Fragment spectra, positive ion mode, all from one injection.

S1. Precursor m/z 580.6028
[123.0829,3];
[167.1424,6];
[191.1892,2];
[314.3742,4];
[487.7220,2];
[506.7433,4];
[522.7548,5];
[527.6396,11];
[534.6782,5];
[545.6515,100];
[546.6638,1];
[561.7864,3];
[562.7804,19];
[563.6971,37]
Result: Tentative composition C38H78NO2+. Some main peaks are unassigned, so the spectrum may be mixed. Elutes at 64.9 min.

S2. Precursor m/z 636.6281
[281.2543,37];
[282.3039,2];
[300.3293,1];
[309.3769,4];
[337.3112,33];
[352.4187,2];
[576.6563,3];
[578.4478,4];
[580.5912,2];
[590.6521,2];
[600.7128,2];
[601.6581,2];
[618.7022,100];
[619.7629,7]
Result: The ion is C41H82NO3+. This scan alone may not settle the call. Some main peaks are unassigned, so the spectrum may be mixed. Elutes at 65.1 min.

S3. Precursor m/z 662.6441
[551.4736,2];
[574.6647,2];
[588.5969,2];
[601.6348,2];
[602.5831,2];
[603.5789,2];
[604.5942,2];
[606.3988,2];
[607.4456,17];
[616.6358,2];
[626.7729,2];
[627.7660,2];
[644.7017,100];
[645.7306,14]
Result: Reads as inorganic or metal-containing ion. Confidence 0.65. Elutes at 65.1 min.

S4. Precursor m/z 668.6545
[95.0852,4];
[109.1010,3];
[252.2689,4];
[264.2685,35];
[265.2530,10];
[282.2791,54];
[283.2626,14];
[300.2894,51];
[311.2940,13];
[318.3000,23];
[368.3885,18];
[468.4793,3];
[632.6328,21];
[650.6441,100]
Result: Likely the lipid Cer 42:0;O3 (C42H85NO4, [M+H]+). Confidence 0.71. Elutes at 65.1 min.
Assigned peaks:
650.6441 = C42H84NO3+
632.6328 = C42H82NO2+
368.3885 = C24H50NO+
318.3000 = C18H40NO3+
311.2940 = C20H39O2+
300.2894 = C18H38NO2+
283.2626 = C18H35O2+
282.2791 = C18H36NO+
265.2530 = C18H33O+
264.2685 = C18H34N+
252.2689 = C17H34N+

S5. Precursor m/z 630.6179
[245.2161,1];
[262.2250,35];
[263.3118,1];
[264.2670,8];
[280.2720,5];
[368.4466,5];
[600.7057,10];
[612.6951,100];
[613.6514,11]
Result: The ion is C42H80NO2+. This scan alone may not settle the call. Some main peaks are unassigned, so the spectrum may be mixed. Elutes at 65.2 min.

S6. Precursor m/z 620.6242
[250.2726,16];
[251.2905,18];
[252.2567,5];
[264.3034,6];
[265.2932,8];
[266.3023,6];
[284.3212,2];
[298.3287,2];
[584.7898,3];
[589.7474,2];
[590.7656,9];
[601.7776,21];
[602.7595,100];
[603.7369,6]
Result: Reads as inorganic or metal-containing ion. Confidence 0.65. Elutes at 65.3 min.

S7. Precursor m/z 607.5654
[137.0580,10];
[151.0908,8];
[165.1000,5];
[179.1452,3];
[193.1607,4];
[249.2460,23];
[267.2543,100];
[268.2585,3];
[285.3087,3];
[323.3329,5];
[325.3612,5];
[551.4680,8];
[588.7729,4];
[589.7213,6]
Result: The ion is C39H75O4+. This scan alone may not settle the call. Elutes at 65.5 min.

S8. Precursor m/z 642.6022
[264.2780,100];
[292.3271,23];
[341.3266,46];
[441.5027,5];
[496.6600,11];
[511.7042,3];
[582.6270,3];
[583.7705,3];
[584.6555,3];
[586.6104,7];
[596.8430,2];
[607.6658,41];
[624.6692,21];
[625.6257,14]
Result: Tentative composition C39H80NO5+. Some main peaks are unassigned, so the spectrum may be mixed. Elutes at 65.5 min.

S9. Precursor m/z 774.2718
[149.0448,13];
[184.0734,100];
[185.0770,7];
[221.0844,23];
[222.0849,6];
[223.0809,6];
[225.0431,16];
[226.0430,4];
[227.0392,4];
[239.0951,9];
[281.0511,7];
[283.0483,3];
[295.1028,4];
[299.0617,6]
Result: Reads as siloxane background ion. Confidence 0.95. Elutes at 65.6 min.

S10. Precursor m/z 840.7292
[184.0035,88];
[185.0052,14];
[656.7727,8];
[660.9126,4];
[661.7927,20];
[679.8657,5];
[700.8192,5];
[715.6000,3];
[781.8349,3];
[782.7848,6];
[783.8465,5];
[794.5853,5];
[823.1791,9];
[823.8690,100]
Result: Tentative composition C50H98NO8+. Another ion of the same compound would help confirm this. Some main peaks are unassigned, so the spectrum may be mixed. Elutes at 65.6 min.

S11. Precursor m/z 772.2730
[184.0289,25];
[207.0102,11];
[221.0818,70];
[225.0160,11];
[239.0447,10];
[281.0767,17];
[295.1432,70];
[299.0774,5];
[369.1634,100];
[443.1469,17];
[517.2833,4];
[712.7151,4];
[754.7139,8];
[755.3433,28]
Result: Reads as siloxane background ion. This scan alone may not settle the call. Confidence 0.93. Elutes at 65.6 min.

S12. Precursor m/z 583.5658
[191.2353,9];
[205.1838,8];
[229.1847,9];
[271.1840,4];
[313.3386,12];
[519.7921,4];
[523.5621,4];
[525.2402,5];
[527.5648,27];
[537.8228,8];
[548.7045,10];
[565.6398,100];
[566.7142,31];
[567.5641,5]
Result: Tentative composition C37H75O4+. This scan alone may not settle the call. Elutes at 65.7 min.

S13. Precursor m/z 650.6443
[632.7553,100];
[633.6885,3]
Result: The ion is C42H84NO3+. This scan alone may not settle the call. Some main peaks are unassigned, so the spectrum may be mixed. Elutes at 65.9 min.

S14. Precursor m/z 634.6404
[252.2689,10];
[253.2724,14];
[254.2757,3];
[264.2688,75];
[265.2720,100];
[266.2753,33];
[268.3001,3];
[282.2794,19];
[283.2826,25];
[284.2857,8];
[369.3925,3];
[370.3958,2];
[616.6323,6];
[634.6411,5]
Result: The ion is C42H82NO2+. What was isolated is the M+2 isotope of that ion. Elutes at 65.9 min.

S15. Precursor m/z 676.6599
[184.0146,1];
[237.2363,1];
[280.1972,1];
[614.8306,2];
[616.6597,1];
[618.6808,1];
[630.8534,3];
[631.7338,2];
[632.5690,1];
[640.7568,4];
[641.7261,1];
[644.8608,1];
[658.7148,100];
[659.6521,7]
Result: The ion is C44H86NO3+. This scan alone may not settle the call. Elutes at 65.9 min.

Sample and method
Source: Homo sapiens
Instrument: LTQ Orbitrap Velos
Method: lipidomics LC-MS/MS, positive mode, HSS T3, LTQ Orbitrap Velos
Treatment: icMERS-CoV infection
Material: primary lung fibroblasts
Time: 0 h
Title: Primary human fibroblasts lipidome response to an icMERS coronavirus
